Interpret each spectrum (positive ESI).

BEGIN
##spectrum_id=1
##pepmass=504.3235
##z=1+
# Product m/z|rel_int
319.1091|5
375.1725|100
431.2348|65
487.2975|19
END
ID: Ion formula probably C29H47NO4P+. Eluted at 367 s.
Fragment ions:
  319.1091 C17H20O4P+ (C12H27N lost)
  375.1725 C21H28O4P+ (C8H19N lost)
  431.2348 C25H36O4P+ (C4H11N lost)
  487.2975 C29H44O4P+ (NH3 lost)
Possible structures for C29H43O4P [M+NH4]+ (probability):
  CC(C)(C)c1cc2c(c(C(C)(C)C)c1)OP(=O)(O)Oc1c(cc(C(C)(C)C)cc1C(C)(C)C)C2: 0.47
  not listed: 0.53

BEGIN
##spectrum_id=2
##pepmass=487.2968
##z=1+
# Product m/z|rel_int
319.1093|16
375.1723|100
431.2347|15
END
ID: Tentatively CC(C)(C)c1cc2c(c(C(C)(C)C)c1)OP(=O)(O)Oc1c(cc(C(C)(C)C)cc1C(C)(C)C)C2 (C29H43O4P, [M+H]+). Eluted at 368 s.
Fragment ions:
  319.1093 C17H20O4P+ (C12H24 lost)
  375.1723 C21H28O4P+ (C8H16 lost)
  431.2347 C25H36O4P+ (C4H8 lost)
Possible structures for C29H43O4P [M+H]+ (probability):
  CC(C)(C)c1cc2c(c(C(C)(C)C)c1)OP(=O)(O)Oc1c(cc(C(C)(C)C)cc1C(C)(C)C)C2: 0.53
  CC(C)(C)c1ccc2c(C(C)(C)C)c1Cc1c(C(C)(C)C)ccc(c1C(C)(C)C)OP(=O)(O)O2: 0.04
  COP1(=O)Oc2c(cc(C(C)(C)C)cc2C(C)(C)C)-c2cc(C(C)(C)C)cc(C(C)(C)C)c2O1: 0.04
  CC(C)(C)c1cc2c(c(C(C)(C)C)c1)Cc1c(cc(C(C)(C)C)cc1C(C)(C)C)OP(=O)(O)O2: 0.04
  not listed: 0.35

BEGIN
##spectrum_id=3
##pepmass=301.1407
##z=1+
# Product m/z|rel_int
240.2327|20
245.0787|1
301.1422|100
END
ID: Composition C16H22NaO4+; not identified further. Another ion of the same compound would help confirm this. Eluted at 370 s.

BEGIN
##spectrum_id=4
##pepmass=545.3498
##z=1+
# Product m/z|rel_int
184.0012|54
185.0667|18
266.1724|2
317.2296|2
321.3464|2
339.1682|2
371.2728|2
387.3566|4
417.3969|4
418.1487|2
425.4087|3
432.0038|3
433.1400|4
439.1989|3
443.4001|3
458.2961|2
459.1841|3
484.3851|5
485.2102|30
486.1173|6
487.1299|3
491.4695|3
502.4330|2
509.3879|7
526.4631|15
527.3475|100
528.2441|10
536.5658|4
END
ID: Ion formula probably C31H50N2O4P+. Another ion of the same compound would help confirm this. Much of the strong signal is not assigned to this ion. Eluted at 378 s.

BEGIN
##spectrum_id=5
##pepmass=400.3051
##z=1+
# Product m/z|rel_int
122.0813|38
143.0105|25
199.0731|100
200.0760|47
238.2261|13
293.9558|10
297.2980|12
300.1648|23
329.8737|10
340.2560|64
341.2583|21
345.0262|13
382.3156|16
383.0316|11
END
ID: Ion formula probably C22H42NO5+. A better scan would help confirm this. Eluted at 380 s.

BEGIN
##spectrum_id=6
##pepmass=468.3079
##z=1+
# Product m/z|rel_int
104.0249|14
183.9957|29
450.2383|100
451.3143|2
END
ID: Ion formula probably C22H47NO7P+. A better scan would help confirm this. Much of the strong signal is not assigned to this ion. Eluted at 383 s.

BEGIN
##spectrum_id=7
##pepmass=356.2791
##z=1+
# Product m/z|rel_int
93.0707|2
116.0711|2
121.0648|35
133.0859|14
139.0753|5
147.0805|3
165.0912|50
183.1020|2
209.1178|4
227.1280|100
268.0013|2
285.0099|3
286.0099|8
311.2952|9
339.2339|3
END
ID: Tentatively CC(C)(C)CC(C)(C)c1ccc(OCCOCCOCCO)cc1 (C20H34O4, [M+NH4]+). Eluted at 386 s.
Fragment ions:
  121.0648 C8H9O+
  139.0753 C8H11O2+
  165.0912 C10H13O2+ (C10H25NO2 lost)
  227.1280 C12H19O4+ (C8H19N lost)
Possible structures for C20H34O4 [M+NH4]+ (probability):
  CC(C)(C)CC(C)(C)c1ccc(OCCOCCOCCO)cc1: 0.64
  CCCCCC(C)(C)c1ccc(OCCOCCOCCO)cc1: 0.06
  not listed: 0.30

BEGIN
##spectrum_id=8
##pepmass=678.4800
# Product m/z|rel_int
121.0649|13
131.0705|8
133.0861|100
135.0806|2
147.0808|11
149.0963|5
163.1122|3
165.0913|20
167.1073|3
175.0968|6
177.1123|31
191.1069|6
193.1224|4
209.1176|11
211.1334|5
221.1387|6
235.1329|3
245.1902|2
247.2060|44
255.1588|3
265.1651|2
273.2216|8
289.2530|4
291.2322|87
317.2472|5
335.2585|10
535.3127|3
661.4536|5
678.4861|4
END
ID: Tentatively CCCCCCCCCc1ccc(OCCOCCOCCOCCOCCOCCOCCOCCOCCOCCO)cc1 or a related isomer (C35H64O11, [M+NH4]+). Eluted at 388 s.
Fragment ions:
  121.0649 C8H9O+
  131.0705 C6H11O3+
  133.0861 C6H13O3+
  147.0808 C10H11O+
  149.0963 C10H13O+
  165.0913 C10H13O2+
  175.0968 C8H15O4+
  177.1123 C8H17O4+
  191.1069 C12H15O2+
  209.1176 C12H17O3+
  211.1334 C12H19O3+
  221.1387 C10H21O5+
  247.2060 C17H27O+
  273.2216 C19H29O+
  289.2530 C20H33O+
  291.2322 C19H31O2+
  317.2472 C21H33O2+
  335.2585 C21H35O3+
  661.4536 C35H65O11+ (NH3 lost)
  678.4861 C35H68NO11+ precursor
Possible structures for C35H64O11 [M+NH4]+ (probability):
  CCCCCCCCCc1ccc(OCCOCCOCCOCCOCCOCCOCCOCCOCCOCCO)cc1: 0.34
  CC(C)CC(C)CC(C)c1ccc(OCCOCCOCCOCCOCCOCCOCCOCCOCCOCCO)cc1: 0.06
  CCC(C)CCC(CC)c1ccc(OCCOCCOCCOCCOCCOCCOCCOCCOCCOCCO)cc1: 0.06
  CCCCCCC(C)(C)c1ccc(OCCOCCOCCOCCOCCOCCOCCOCCOCCOCCO)cc1: 0.04
  CC(C)CCCCCCc1ccc(OCCOCCOCCOCCOCCOCCOCCOCCOCCOCCO)cc1: 0.03
  not listed: 0.47

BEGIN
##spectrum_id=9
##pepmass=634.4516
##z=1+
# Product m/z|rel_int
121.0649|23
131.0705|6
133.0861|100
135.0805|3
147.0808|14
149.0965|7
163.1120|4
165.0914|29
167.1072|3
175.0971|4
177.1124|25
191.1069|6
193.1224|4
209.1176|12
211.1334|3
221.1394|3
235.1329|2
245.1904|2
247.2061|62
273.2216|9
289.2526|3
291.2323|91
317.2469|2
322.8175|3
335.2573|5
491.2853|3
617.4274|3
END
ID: Tentatively Nonoxynol-9, CCCCCCCCCc1ccc(OCCOCCOCCOCCOCCOCCOCCOCCOCCO)cc1 (C33H60O10, [M+NH4]+). Eluted at 391 s.
Fragment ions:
  121.0649 C8H9O+
  131.0705 C6H11O3+
  133.0861 C6H13O3+
  147.0808 C10H11O+
  149.0965 C10H13O+
  163.1120 C11H15O+
  165.0914 C10H13O2+
  177.1124 C8H17O4+
  191.1069 C12H15O2+
  193.1224 C12H17O2+
  209.1176 C12H17O3+
  247.2061 C17H27O+
  273.2216 C19H29O+
  291.2323 C19H31O2+
  335.2573 C21H35O3+
Possible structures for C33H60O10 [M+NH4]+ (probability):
  Nonoxynol-9, CCCCCCCCCc1ccc(OCCOCCOCCOCCOCCOCCOCCOCCOCCO)cc1: 0.52
  CCC(C)CCC(CC)c1ccc(OCCOCCOCCOCCOCCOCCOCCOCCOCCO)cc1: 0.07
  CCC(C)CC(C)(CC)c1ccc(OCCOCCOCCOCCOCCOCCOCCOCCOCCO)cc1: 0.06
  CCCCCCC(C)(C)c1ccc(OCCOCCOCCOCCOCCOCCOCCOCCOCCO)cc1: 0.05
  not listed: 0.30

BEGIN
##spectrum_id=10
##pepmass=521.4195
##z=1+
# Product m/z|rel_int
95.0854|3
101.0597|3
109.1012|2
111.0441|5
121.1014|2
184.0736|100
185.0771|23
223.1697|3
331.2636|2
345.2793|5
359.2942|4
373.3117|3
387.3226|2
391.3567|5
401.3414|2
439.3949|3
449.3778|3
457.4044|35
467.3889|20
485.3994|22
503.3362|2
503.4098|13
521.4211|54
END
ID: Losses from the precursor: H2O to 503.4098, 2 H2O to 485.3994, 3 H2O to 467.3889, CH2O2 + H2O to 457.4044. Small ions: 111.0441 C6H7O2+. Formula: undetermined. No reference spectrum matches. Eluted at 392 s.

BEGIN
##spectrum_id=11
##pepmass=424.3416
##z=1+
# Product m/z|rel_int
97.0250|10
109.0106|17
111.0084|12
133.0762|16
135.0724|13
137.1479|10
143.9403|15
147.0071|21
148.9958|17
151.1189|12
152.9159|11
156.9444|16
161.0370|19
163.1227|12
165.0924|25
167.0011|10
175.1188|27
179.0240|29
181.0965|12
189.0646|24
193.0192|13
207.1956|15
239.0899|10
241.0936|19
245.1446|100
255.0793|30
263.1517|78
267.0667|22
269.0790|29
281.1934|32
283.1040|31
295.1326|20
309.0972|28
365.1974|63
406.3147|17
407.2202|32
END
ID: Ion formula probably C25H46NO4+. A better scan would help confirm this. Much of the strong signal is not assigned to this ion. Eluted at 399 s.

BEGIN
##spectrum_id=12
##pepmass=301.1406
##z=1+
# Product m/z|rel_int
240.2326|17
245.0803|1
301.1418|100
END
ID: Composition C16H22NaO4+; not identified further. Another ion of the same compound would help confirm this. Eluted at 399 s.

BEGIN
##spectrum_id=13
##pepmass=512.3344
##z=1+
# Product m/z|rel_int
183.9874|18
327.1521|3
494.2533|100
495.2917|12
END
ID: Composition C24H51NO8P+; not identified further. A better scan would help confirm this. Much of the strong signal is not assigned to this ion. Eluted at 402 s.

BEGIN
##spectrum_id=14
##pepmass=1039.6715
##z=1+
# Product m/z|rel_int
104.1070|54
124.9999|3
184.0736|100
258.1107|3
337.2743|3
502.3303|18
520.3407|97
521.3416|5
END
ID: Ion formula probably C52H101N2O14P2+. Eluted at 412 s.
Fragment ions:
  104.1070 C5H14NO+
  184.0736 C5H15NO4P+

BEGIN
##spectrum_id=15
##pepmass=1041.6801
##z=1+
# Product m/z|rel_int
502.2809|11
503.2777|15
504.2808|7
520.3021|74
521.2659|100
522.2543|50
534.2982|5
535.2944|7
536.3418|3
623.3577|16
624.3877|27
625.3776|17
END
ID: Ion formula probably C52H101N2O14P2+. What was isolated is the M+2 isotope of that ion. Eluted at 414 s.

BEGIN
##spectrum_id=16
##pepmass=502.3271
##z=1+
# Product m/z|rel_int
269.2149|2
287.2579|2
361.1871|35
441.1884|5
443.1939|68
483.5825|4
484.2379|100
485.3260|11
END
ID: Ion formula probably C26H49NO6P+. A better scan would help confirm this. Much of the strong signal is not assigned to this ion. Eluted at 415 s.

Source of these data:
Organism or sample type: Homo sapiens
MS platform: LTQ Velos ETD
This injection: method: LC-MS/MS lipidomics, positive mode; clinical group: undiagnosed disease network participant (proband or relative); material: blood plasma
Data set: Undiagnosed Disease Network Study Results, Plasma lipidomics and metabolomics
